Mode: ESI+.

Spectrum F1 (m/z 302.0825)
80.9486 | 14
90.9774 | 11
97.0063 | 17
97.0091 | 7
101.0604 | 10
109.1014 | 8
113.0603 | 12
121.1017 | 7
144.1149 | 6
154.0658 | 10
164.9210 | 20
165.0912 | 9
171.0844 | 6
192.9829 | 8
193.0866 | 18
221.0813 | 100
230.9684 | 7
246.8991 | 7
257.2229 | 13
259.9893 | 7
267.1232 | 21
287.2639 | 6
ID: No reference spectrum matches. Formula candidates: C10H21ClNO5S+ (41% of fragment height). Fragments with one fitting formula: 154.0658 C11H8N+, 121.1017 C9H13+, 113.0603 C6H9O2+, 109.1014 C8H13+, 101.0604 C5H9O2+. The spectrum may be mixed. Retention 1.0 min. Collision energy 27.5.

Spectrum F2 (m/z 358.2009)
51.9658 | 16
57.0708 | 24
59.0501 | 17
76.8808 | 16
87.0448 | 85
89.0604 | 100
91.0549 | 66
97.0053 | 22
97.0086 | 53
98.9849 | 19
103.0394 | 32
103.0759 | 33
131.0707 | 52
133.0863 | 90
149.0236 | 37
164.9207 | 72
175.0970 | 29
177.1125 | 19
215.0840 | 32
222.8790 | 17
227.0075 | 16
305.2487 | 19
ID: Tentative composition C21H28NO4+. This scan alone may not settle the call. Retention 1.0 min. Collision energy 27.5.
Assigned peaks: 57.0708 = C4H9+; 59.0501 = C3H7O+; 87.0448 = C4H7O2+; 91.0549 = C7H7+; 103.0394 = C4H7O3+; 103.0759 = C5H11O2+; 131.0707 = C6H11O3+; 149.0236 = C8H5O3+; 175.0970 = C8H15O4+

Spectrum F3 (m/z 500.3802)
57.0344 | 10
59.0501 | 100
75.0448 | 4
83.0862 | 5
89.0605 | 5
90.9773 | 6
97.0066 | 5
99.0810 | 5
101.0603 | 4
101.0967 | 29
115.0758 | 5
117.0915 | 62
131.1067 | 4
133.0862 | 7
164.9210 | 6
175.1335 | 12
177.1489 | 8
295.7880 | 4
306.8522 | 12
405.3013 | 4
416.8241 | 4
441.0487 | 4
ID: [M+NH4]+ of C24H50O9; best candidate, uncertain: PPG (8), CC(O)COC(C)COC(C)COC(C)COC(C)COC(C)COC(C)COC(C)CO. Class: Organooxygen compounds. Retention 1.0 min. Collision energy 27.5.
Possible structures for C24H50O9 [M+NH4]+ (probability): PPG (8), CC(O)COC(C)COC(C)COC(C)COC(C)COC(C)COC(C)COC(C)CO 0.68; CC(O)COC(C)COC(C)COC(C)COCC(C)OCC(C)OCC(C)OCC(C)O 0.06; none of these 0.26
Assigned peaks: 57.0344 = C3H5O+; 59.0501 = C3H7O+; 83.0862 = C6H11+; 89.0605 = C4H9O2+; 99.0810 = C6H11O+; 101.0603 = C5H9O2+; 101.0967 = C6H13O+; 115.0758 = C6H11O2+; 117.0915 = C6H13O2+; 133.0862 = C6H13O3+; 175.1335 = C9H19O3+; 177.1489 = C9H21O3+

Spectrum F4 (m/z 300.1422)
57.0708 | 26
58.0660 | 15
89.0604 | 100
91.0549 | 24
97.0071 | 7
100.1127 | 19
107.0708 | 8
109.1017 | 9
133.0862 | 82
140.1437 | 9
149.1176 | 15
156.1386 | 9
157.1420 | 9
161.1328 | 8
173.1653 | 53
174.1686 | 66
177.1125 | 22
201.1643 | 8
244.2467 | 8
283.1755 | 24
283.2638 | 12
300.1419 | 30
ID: Tentative composition C12H23NNaO6+. This ion alone may not settle the call. The spectrum may be mixed. Retention 1.0 min. Collision energy 27.5.
Assigned peaks: 57.0708 = C4H9+; 58.0660 = C3H8N+; 89.0604 = C4H9O2+; 91.0549 = C7H7+; 100.1127 = C6H14N+; 107.0708 = C4H11O3+; 109.1017 = C8H13+; 133.0862 = C6H13O3+; 140.1437 = C9H18N+; 149.1176 = C7H17O3+; 156.1386 = C9H18NO+; 161.1328 = C12H17+; 177.1125 = C8H17O4+; 300.1419 = precursor

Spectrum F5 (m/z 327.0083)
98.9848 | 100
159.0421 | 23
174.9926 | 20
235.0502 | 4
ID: Tentative composition C9H19Cl3O4P+. Retention 1.0 min. Collision energy 27.5.

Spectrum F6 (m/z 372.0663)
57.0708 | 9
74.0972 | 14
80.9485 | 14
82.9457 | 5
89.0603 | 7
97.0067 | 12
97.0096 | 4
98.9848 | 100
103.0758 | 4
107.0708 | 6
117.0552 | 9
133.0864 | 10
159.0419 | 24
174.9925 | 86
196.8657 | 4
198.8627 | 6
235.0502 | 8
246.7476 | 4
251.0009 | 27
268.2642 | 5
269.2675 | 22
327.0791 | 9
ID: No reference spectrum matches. Formula: undetermined. Fragments with one fitting formula: 133.0864 C6H13O3+, 117.0552 C5H9O3+, 107.0708 C4H11O3+, 89.0603 C4H9O2+. Retention 1.0 min. Collision energy 27.5.

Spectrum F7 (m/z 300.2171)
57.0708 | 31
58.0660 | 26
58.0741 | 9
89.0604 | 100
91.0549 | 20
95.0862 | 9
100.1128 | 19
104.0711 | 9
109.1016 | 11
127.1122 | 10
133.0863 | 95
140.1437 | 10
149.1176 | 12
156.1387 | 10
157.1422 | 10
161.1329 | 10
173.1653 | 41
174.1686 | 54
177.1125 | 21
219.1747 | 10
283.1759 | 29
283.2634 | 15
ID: Composition C16H30NO4+; not identified further. This scan alone may not settle the call. The spectrum may be mixed. Retention 1.0 min. Collision energy 27.5.
Assigned peaks: 57.0708 = C4H9+; 91.0549 = C7H7+; 95.0862 = C7H11+; 109.1016 = C8H13+; 127.1122 = C8H15O+; 149.1176 = C7H17O3+; 156.1387 = C9H18NO+; 161.1329 = C12H17+; 219.1747 = C15H23O+ (CH7NO3 lost)

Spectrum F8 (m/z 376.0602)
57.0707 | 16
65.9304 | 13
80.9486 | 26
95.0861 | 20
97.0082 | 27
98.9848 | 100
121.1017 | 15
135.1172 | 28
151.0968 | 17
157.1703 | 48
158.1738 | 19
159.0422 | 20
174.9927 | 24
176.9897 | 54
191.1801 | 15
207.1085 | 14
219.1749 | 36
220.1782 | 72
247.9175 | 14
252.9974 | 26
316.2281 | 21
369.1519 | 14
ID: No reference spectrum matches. Formula: undetermined. Fragments with one fitting formula: 157.1703 C9H21N2+, 151.0968 C6H15O4+, 135.1172 C10H15+, 121.1017 C9H13+, 95.0861 C7H11+. Retention 1.0 min. Collision energy 27.5.

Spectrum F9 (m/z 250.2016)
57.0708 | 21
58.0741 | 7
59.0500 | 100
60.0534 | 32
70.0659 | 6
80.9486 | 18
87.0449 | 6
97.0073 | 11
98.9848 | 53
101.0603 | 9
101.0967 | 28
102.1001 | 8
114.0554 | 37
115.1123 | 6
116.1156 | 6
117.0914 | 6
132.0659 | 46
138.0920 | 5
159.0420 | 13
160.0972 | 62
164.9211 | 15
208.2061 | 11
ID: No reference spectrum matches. Formula: undetermined. Fragments with one fitting formula: 117.0914 C6H13O2+, 115.1123 C7H15O+, 101.0967 C6H13O+. Retention 1.0 min. Collision energy 27.5.

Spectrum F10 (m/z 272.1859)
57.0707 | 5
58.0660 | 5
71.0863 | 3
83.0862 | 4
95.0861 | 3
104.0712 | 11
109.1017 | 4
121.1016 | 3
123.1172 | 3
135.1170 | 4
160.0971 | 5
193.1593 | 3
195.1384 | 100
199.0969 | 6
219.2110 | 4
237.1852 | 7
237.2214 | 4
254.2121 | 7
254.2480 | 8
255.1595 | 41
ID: Ion C14H26NO4+, likely [M+NH4]+ of C14H22O4; structure open. The spectrum may be mixed. Retention 1.0 min. Collision energy 27.5.
Assigned peaks: 57.0707 = C4H9+; 160.0971 = C7H14NO3+; 195.1384 = C12H19O2+ (C2H7NO2 lost); 199.0969 = C10H15O4+ (C4H11N lost); 255.1595 = C14H23O4+ (NH3 lost)

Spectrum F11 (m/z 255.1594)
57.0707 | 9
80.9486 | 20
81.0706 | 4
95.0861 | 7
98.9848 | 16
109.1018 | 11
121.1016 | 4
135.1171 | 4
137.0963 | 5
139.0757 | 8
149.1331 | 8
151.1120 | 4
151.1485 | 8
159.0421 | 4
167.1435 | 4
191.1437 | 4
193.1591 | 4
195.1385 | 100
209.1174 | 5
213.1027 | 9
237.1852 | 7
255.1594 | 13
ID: Ion C14H23O4+, likely [M+H]+ of C14H22O4; structure open. The spectrum may be mixed. Retention 1.0 min. Collision energy 27.5.
Assigned peaks: 57.0707 = C4H9+; 95.0861 = C7H11+; 109.1018 = C8H13+; 121.1016 = C9H13+; 135.1171 = C10H15+; 137.0963 = C9H13O+; 139.0757 = C8H11O2+; 149.1331 = C11H17+; 151.1485 = C11H19+; 167.1435 = C11H19O+ (C3H4O3 lost); 191.1437 = C13H19O+ (CH2O2 + H2O lost); 195.1385 = C12H19O2+ (C2H4O2 lost); 209.1174 = C12H17O3+ (C2H6O lost); 255.1594 = precursor

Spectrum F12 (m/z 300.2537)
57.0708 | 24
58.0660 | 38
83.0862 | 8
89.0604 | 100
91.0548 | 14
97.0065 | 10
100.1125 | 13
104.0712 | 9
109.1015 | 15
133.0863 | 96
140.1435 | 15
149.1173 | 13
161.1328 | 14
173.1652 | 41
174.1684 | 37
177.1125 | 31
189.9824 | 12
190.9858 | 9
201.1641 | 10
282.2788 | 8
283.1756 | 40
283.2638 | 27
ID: Tentative composition C17H34NO3+. The spectrum may be mixed. Retention 1.0 min. Collision energy 27.5.
Assigned peaks: 57.0708 = C4H9+; 58.0660 = C3H8N+; 83.0862 = C6H11+; 91.0548 = C7H7+; 100.1125 = C6H14N+; 104.0712 = C4H10NO2+; 109.1015 = C8H13+; 140.1435 = C9H18N+; 149.1173 = C7H17O3+; 161.1328 = C12H17+; 201.1641 = C15H21+ (C2H13NO3 lost)

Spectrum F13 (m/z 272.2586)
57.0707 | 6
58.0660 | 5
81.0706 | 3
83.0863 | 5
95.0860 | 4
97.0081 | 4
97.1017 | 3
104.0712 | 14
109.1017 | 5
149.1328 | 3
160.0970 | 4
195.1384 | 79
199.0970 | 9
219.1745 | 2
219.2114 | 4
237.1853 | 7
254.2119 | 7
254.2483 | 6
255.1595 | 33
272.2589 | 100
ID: Tentative composition C16H34NO2+. The spectrum may be mixed. Retention 1.0 min. Collision energy 27.5.

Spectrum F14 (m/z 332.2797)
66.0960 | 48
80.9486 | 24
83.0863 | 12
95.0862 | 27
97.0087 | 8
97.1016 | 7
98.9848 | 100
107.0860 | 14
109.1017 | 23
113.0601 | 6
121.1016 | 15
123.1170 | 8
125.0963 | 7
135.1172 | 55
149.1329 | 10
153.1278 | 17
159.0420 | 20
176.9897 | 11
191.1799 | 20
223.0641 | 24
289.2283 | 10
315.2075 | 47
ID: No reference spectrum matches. Formula: undetermined. Fragments with one fitting formula: 125.0963 C8H13O+, 123.1170 C9H15+, 121.1016 C9H13+, 113.0601 C6H9O2+, 109.1017 C8H13+, 107.0860 C8H11+, 97.1016 C7H13+, 95.0862 C7H11+. The spectrum may be mixed. Retention 1.1 min. Collision energy 27.5.

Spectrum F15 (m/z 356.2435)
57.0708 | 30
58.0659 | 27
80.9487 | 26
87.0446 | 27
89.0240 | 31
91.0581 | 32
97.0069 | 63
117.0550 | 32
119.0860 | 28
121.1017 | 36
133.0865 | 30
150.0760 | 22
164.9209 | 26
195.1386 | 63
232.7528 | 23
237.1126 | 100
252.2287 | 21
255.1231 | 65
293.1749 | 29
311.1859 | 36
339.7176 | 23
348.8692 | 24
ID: Tentative composition C19H34NO5+. Retention 1.1 min. Collision energy 27.5.
Assigned peaks: 57.0708 = C4H9+; 58.0659 = C3H8N+; 87.0446 = C4H7O2+; 89.0240 = C3H5O3+; 117.0550 = C5H9O3+; 119.0860 = C9H11+; 121.1017 = C9H13+; 150.0760 = C5H12NO4+; 195.1386 = C12H19O2+; 255.1231 = C13H19O5+; 293.1749 = C17H25O4+ (C2H9NO lost); 311.1859 = C17H27O5+ (C2H7N lost)

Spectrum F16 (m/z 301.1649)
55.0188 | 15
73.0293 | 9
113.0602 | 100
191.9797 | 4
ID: Tentative composition C15H25O6+. The spectrum may be mixed. Retention 1.1 min. Collision energy 27.5.
Possible structures for C15H24O6 [M+H]+ (probability): 2-[2-(2-prop-2-enoyloxypropoxy)propoxy]propyl prop-2-enoate, C=CC(=O)OCC(C)OCC(C)OCC(C)OC(=O)C=C 0.30; C=CC(=O)OCC(C)OCC(C)OC(C)COC(=O)C=C 0.17; C=CC(=O)OC(C)COCC(C)OCC(C)OC(=O)C=C 0.04; none of these 0.49
Assigned peaks: 55.0188 = C3H3O+; 73.0293 = C3H5O2+; 113.0602 = C6H9O2+

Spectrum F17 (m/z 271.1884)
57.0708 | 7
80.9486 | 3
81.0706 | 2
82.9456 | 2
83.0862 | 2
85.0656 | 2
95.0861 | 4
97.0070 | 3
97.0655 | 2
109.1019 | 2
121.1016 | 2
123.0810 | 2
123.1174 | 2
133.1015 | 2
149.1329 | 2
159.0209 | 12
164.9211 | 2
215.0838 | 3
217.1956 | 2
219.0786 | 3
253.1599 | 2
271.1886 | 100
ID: Ion C13H28NaO4+, likely [M+Na]+ of C13H28O4; structure open. Class: Organooxygen compounds. This ion alone may not settle the call. Retention 1.1 min. Collision energy 27.5.
Assigned peaks: 57.0708 = C4H9+; 81.0706 = C6H9+; 83.0862 = C6H11+; 85.0656 = C5H9O+; 95.0861 = C7H11+; 97.0655 = C6H9O+; 109.1019 = C8H13+; 121.1016 = C9H13+; 123.0810 = C8H11O+; 123.1174 = C9H15+; 133.1015 = C10H13+; 149.1329 = C11H17+; 271.1886 = precursor

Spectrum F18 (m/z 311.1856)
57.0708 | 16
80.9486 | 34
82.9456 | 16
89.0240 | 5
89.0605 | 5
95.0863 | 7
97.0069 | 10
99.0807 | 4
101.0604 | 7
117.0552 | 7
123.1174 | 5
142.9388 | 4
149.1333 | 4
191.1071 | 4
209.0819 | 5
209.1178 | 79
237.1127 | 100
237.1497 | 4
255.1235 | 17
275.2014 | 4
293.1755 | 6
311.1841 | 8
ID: Tentative composition C17H27O5+. This scan alone may not settle the call. Retention 1.1 min. Collision energy 27.5.
Assigned peaks: 57.0708 = C4H9+; 89.0240 = C3H5O3+; 95.0863 = C7H11+; 99.0807 = C6H11O+; 101.0604 = C5H9O2+; 117.0552 = C5H9O3+; 123.1174 = C9H15+; 149.1333 = C11H17+; 209.0819 = C11H13O4+; 209.1178 = C12H17O3+; 237.1127 = C13H17O4+ (C4H10O lost); 255.1235 = C13H19O5+ (C4H8 lost); 293.1755 = C17H25O4+ (H2O lost); 311.1841 = precursor

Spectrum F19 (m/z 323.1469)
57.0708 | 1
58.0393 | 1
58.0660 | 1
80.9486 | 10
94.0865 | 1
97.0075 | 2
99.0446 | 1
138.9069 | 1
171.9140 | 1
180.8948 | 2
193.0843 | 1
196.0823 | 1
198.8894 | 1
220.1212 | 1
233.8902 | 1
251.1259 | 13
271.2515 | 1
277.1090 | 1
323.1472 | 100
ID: Composition C15H24NaO6+; not identified further. This ion alone may not settle the call. Retention 1.1 min. Collision energy 27.5.

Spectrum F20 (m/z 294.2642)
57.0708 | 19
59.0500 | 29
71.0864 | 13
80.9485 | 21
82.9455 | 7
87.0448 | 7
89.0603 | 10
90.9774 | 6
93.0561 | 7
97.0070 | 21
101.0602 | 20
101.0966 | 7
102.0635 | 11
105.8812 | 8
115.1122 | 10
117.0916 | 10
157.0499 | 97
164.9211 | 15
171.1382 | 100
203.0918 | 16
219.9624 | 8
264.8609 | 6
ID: Tentative composition C15H36NO4+. The call may need more than this one scan. The spectrum may be mixed. Retention 1.1 min. Collision energy 27.5.

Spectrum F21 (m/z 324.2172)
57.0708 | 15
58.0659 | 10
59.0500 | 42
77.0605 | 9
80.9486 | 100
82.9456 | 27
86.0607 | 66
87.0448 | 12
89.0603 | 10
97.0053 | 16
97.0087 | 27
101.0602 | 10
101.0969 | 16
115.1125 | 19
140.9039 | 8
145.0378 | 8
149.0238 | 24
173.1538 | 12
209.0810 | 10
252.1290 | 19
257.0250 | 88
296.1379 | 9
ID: Composition C18H30NO4+; not identified further. This scan alone may not settle the call. The spectrum may be mixed. Retention 1.1 min. Collision energy 27.5.

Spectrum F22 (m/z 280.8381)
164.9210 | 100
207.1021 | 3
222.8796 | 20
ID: Reads as inorganic or metal-containing ion. The spectrum may be mixed. Retention 1.1 min. Collision energy 27.5.

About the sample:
Mass spectrometer: Thermo Q Exactive Orbitrap
Study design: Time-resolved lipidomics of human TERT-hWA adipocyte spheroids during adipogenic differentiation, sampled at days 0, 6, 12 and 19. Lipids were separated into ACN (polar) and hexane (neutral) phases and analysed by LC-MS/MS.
Run type: blank
Method: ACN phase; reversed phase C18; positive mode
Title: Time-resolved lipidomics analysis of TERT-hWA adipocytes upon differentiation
